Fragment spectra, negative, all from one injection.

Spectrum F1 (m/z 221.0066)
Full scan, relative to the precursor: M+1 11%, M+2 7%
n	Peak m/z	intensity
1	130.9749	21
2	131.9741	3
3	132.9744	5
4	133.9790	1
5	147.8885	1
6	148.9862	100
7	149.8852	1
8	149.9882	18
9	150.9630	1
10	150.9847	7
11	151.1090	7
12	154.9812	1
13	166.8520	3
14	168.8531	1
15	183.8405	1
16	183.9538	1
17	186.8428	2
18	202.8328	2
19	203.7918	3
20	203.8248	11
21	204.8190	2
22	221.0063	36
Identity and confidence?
Ranked ion formulas (unconfirmed): C4H6N4O5P-, score 0.13. Eluted at 8.6 min. Collision energy 15.

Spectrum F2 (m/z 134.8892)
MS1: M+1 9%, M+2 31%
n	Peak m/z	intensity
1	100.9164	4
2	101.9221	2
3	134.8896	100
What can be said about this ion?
Likely inorganic or metal-containing ion. A better scan would help confirm this. Confidence 0.78. Eluted at 9.2 min. Collision energy 8.

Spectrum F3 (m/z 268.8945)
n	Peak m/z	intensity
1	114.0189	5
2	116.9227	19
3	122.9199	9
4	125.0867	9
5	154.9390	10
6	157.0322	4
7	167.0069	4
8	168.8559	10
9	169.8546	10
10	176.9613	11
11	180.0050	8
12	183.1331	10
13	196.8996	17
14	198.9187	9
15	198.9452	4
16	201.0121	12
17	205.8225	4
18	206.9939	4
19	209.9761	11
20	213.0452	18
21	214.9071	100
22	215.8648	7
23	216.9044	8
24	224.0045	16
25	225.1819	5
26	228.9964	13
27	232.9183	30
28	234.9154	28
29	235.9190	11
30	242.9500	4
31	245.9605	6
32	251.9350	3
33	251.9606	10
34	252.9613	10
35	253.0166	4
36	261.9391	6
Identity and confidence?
Losses from the precursor: HCl to 232.9183. Eluted at 9.8 min. Collision energy 19.

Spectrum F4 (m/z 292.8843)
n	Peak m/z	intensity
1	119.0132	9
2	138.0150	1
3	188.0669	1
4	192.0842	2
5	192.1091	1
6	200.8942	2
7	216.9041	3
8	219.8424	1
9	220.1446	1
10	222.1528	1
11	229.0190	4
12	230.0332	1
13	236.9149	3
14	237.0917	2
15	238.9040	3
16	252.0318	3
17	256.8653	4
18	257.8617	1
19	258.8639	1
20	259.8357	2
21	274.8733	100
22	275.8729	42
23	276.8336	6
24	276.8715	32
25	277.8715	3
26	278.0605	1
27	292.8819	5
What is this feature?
Likely inorganic or metal-containing ion. Confidence 0.80. Eluted at 10.1 min. Collision energy 21.

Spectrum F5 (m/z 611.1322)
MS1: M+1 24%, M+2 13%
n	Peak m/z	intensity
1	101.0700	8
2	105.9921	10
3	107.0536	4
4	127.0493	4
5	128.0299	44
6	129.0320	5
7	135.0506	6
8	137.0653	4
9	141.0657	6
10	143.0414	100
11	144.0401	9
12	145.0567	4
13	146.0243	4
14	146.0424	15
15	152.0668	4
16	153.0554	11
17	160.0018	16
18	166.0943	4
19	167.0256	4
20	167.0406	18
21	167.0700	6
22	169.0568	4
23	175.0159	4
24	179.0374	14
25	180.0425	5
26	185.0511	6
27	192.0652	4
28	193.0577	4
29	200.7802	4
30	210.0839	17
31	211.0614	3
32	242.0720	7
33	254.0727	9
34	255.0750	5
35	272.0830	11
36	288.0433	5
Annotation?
Ranked ion formulas (unconfirmed): C18H27N8O14S-, score 0.13. Small ions: 153.0554 C8H9O3-, 141.0657 C6H9N2O2-. Eluted at 13.7 min. Collision energy 46.

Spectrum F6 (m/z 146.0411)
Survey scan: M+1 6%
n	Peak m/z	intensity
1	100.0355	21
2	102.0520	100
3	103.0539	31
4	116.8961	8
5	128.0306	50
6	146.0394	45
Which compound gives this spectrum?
Losses from the precursor: H2O to 128.0306, CO2 to 102.0520, CH2O2 to 100.0355. Eluted at 14.6 min. Collision energy 9.

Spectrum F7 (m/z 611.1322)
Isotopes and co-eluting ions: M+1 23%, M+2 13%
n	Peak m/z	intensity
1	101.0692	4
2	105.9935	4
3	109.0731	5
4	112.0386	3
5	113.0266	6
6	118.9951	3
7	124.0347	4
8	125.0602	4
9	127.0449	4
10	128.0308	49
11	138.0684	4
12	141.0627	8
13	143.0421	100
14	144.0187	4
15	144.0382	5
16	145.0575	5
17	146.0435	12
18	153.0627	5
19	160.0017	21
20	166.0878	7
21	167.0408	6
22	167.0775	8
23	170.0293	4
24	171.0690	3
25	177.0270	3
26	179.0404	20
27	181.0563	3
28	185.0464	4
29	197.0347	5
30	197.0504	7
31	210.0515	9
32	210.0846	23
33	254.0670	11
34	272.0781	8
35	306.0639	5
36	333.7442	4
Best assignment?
No confident match or formula. Eluted at 15.2 min. Collision energy 46.

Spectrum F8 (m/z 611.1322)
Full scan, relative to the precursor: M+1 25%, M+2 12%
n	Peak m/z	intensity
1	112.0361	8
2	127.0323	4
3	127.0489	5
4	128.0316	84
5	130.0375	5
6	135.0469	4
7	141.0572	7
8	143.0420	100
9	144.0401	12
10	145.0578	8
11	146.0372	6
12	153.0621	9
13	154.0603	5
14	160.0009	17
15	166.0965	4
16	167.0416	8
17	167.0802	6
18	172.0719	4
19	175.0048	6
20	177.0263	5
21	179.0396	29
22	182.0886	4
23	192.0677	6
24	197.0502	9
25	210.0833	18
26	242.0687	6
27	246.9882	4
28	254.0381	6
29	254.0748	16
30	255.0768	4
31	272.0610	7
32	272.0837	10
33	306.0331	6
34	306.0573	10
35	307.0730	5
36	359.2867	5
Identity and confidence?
No annotation. Eluted at 15.8 min. Collision energy 46.

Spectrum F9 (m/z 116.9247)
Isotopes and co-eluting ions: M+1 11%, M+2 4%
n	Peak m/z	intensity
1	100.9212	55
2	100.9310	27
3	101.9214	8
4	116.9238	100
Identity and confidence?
Likely inorganic or metal-containing ion. A better scan would help confirm this. Confidence 0.78. Eluted at 18.0 min. Collision energy 7.

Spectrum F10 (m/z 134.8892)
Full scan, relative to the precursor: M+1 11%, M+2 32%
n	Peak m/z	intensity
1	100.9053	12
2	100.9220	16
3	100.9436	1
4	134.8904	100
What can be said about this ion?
Likely inorganic or metal-containing ion. Confidence 0.80. Eluted at 18.3 min. Collision energy 8.

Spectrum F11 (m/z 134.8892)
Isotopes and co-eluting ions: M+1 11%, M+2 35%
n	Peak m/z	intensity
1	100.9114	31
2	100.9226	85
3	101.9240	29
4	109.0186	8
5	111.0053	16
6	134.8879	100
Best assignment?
Likely inorganic or metal-containing ion. Confidence 0.80. Eluted at 20.1 min. Collision energy 8.

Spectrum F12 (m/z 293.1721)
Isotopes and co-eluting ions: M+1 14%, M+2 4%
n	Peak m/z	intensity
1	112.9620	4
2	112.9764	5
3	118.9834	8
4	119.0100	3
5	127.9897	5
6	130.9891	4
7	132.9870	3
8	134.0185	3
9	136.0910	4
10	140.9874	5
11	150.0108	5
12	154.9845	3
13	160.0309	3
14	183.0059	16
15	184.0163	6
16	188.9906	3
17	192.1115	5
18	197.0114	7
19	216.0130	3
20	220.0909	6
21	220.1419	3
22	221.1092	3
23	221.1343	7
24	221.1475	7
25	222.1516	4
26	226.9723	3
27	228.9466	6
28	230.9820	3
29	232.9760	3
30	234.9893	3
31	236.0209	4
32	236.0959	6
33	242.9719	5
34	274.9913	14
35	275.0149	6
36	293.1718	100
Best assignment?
Best ion formula, uncertain: C17H25O4-. A better scan would help confirm this. Eluted at 20.7 min. Collision energy 21.

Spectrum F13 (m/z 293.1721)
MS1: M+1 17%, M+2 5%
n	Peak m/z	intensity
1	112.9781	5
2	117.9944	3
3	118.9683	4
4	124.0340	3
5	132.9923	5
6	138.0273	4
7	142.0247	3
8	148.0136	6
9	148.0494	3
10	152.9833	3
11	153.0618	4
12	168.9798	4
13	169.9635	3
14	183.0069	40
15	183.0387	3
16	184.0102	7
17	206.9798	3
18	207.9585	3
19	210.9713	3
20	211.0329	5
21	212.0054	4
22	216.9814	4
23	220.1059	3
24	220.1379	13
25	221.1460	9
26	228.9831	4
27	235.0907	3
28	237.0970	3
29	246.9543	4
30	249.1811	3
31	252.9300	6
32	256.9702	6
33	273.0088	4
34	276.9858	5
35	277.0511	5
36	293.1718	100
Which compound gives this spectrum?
Best ion formula, uncertain: C17H25O4-. A better scan would help confirm this. Eluted at 21.4 min. Collision energy 21.

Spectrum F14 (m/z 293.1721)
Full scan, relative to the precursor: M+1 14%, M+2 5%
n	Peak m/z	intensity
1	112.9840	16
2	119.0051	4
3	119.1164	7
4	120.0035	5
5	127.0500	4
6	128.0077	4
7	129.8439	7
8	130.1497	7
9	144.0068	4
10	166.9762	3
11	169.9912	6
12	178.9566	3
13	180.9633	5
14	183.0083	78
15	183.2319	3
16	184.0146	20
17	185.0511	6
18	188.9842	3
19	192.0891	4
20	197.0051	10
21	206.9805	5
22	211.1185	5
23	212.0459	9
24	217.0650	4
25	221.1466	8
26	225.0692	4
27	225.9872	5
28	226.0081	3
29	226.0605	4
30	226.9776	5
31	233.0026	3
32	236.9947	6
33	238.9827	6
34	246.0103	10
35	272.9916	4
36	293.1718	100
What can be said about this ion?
Best ion formula, uncertain: C17H25O4-. A better scan would help confirm this. Much of the strong signal is not assigned to this ion. Eluted at 21.9 min. Collision energy 21.

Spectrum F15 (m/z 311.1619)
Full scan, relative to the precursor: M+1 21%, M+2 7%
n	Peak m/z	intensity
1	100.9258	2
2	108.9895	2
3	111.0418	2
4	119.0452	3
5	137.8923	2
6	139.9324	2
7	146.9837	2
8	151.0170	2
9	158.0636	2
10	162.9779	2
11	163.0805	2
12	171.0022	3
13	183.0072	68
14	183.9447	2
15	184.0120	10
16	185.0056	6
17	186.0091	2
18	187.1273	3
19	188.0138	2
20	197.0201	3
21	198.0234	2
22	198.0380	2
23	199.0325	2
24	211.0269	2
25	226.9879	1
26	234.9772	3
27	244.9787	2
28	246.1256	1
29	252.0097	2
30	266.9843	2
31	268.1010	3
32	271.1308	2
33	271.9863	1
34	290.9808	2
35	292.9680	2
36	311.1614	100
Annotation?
Ranked ion formulas (unconfirmed): C20H23O3-, score 0.10. Eluted at 23.0 min. Collision energy 22.

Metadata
Species: Homo sapiens
Instrument: Agilent 6550 QTOF
Preparation in this study: Chloroform-methanol (2:1) extraction split into aqueous and organic fractions, reconstituted in methanol-water with reserpine internal standard; HILIC and RPLC on Agilent 6550 Q-TOF, positive and negative ionization.
Method: HILIC negative mode
Material: follicular fluid
Sample: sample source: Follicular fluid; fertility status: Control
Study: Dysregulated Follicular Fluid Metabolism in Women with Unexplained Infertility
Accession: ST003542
